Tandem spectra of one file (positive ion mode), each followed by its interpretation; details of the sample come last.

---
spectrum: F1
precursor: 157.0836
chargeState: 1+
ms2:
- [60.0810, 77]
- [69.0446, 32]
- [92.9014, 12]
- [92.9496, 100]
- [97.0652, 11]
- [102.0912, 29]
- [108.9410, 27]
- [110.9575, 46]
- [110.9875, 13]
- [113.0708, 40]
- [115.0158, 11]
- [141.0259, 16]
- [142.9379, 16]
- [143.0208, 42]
Tentative composition C6H14NaO3+. The call may need more than this one scan. Retention time: 12.7 min.

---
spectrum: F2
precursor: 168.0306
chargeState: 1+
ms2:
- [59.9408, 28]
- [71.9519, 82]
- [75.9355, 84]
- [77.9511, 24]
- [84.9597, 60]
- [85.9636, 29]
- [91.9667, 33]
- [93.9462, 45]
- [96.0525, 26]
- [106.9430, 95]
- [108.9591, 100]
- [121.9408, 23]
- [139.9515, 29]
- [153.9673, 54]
Reads as inorganic or metal-containing ion. Retention time: 12.7 min.

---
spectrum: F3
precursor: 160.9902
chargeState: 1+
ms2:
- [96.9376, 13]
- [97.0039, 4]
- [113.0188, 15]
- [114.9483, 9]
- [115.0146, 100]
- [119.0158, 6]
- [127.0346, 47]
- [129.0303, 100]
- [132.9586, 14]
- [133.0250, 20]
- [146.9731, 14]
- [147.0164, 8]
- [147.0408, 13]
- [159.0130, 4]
Reads as magnesium adduct ion (MgC7H5OS+). Retention time: 12.7 min.

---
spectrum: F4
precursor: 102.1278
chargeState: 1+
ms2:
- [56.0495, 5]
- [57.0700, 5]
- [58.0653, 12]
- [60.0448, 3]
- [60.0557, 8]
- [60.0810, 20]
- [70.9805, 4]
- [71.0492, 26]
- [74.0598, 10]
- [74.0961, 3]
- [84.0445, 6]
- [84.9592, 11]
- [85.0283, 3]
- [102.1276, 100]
The ion is C6H16N+. Retention time: 12.7 min.

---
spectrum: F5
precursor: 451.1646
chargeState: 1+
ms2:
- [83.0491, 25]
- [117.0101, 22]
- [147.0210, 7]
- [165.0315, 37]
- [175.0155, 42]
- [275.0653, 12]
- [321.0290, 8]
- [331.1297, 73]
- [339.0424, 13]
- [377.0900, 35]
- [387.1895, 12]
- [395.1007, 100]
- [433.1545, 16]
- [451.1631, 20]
Precursor loses H2O to 433.1545, C4H8 to 395.1007. Tentative formulas, best first: C24H29NaO5P+, score 0.17. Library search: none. Retention time: 12.7 min.

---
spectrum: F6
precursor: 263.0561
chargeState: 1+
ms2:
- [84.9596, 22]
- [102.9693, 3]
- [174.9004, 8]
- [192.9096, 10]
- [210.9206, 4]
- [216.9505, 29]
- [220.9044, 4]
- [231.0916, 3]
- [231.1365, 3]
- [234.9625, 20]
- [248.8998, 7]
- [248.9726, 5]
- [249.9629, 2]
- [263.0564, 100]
Reads as inorganic or metal-containing ion. Retention time: 12.7 min.

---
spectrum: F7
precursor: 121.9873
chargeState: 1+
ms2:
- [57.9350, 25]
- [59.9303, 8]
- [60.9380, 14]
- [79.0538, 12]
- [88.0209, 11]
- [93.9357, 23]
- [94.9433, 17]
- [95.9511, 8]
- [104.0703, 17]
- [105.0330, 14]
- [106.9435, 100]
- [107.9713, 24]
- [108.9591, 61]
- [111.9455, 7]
Reads as inorganic or metal-containing ion. Retention time: 12.7 min.

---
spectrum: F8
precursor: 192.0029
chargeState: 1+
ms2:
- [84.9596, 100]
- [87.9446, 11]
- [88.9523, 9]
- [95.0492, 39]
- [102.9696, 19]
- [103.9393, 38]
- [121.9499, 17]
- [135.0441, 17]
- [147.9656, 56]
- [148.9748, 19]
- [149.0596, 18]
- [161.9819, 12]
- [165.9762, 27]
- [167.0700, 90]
Reads as inorganic or metal-containing ion. Retention time: 12.7 min.

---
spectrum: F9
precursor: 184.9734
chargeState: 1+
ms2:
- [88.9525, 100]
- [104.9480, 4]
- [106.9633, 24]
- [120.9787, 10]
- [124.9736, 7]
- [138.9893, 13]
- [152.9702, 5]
Reads as inorganic or metal-containing ion. Retention time: 12.7 min.

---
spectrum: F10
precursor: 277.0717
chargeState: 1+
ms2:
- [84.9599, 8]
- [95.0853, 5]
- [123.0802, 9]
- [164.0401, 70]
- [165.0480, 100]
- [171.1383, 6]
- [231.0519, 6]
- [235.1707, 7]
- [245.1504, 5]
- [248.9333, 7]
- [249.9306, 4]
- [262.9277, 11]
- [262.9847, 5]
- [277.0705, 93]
No confident formula. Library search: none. Retention time: 12.7 min.

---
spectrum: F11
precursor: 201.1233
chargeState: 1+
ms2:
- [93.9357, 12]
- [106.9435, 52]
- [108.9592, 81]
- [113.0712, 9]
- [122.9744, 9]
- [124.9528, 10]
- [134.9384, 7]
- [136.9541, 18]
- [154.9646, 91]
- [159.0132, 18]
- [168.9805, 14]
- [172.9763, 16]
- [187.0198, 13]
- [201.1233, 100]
Reads as inorganic or metal-containing ion. Retention time: 12.7 min.

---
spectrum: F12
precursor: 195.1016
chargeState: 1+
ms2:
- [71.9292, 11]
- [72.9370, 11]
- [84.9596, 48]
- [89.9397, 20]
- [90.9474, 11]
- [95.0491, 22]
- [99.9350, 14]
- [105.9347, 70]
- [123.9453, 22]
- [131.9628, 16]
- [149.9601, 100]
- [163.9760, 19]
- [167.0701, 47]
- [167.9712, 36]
The ion is C11H15O3+. Some main peaks are unassigned, so the spectrum may be mixed. Retention time: 12.7 min.

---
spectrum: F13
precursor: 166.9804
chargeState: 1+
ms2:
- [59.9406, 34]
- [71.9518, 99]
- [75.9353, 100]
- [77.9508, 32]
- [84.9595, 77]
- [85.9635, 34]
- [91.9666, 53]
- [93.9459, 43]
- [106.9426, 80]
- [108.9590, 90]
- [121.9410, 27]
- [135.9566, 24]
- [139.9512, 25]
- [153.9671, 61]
Reads as inorganic or metal-containing ion. Retention time: 12.7 min.

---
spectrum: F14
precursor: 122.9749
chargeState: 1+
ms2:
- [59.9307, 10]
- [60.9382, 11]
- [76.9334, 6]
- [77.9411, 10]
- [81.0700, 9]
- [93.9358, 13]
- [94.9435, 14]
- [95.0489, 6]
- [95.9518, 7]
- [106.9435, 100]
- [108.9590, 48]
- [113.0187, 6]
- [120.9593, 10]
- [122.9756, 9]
Reads as inorganic or metal-containing ion. Retention time: 12.7 min.

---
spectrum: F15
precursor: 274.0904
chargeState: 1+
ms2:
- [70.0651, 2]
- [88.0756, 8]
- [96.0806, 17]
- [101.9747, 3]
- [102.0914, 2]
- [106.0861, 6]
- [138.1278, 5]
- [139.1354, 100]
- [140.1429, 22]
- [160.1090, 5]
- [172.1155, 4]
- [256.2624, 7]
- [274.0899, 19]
No confident formula. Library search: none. Retention time: 12.7 min.

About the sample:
Species named by the depositors: Mus musculus
Mass spectrometer: Q Exactive HF
Dataset: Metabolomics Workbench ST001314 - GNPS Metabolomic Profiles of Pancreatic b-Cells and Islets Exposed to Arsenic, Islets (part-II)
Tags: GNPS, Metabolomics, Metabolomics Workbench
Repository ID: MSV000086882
